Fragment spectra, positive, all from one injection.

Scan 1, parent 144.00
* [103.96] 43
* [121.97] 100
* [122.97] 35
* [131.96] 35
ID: Likely inorganic or metal-containing ion. Elutes at 798 s.

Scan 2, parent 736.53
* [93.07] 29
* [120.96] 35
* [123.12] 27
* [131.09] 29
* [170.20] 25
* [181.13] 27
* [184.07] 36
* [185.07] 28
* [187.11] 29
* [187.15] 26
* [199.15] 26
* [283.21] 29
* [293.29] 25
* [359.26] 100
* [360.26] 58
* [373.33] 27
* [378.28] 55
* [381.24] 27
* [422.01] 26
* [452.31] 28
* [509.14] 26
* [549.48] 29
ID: Ion formula probably C42H75NO7P+. Elutes at 801 s.

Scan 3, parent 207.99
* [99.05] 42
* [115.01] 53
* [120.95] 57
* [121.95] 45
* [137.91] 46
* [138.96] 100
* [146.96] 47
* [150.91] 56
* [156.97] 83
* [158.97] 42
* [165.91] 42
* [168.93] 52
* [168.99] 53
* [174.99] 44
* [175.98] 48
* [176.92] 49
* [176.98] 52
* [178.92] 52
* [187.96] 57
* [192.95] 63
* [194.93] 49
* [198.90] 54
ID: Likely inorganic or metal-containing ion. Elutes at 809 s.

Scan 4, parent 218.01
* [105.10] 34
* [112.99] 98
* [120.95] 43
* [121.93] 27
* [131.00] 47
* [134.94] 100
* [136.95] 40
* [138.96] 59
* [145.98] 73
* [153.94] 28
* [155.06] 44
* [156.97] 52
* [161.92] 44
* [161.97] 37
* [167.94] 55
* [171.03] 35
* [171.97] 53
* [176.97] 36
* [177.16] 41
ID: Likely inorganic or metal-containing ion. Elutes at 817 s.

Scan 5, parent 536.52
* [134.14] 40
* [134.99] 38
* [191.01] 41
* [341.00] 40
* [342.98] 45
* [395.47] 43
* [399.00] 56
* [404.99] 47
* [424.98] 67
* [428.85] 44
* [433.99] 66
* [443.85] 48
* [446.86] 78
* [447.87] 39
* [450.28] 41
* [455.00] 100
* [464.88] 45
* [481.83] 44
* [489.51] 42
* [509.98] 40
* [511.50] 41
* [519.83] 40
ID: Likely inorganic or metal-containing ion. Elutes at 825 s.

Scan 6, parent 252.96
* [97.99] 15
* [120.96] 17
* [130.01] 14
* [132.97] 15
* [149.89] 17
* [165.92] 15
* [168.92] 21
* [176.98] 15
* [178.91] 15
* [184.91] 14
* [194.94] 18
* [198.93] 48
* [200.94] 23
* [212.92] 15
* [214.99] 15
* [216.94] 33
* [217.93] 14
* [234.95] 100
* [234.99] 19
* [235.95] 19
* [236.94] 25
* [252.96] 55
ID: Likely inorganic or metal-containing ion. Elutes at 827 s.

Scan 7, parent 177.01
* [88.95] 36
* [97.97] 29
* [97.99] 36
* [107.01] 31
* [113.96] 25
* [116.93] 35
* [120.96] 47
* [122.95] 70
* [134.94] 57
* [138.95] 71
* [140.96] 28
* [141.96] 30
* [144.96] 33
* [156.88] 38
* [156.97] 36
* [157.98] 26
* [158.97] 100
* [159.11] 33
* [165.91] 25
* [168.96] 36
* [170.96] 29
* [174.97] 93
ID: Likely inorganic or metal-containing ion. Elutes at 840 s.

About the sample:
Study organism: Bryozoan and Tunicates
Acquired on: maXis
Study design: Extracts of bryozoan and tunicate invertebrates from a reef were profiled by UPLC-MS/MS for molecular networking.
Preparation in this study: Invertebrate extracts analysed by UPLC-MS/MS on a maXis instrument.
This injection: material: invertebrate extract (bryozoan or tunicate); method: UPLC-MS/MS, maXis
Data set: Moorea Reef Invertebrate Interactions UPLC MS/MS
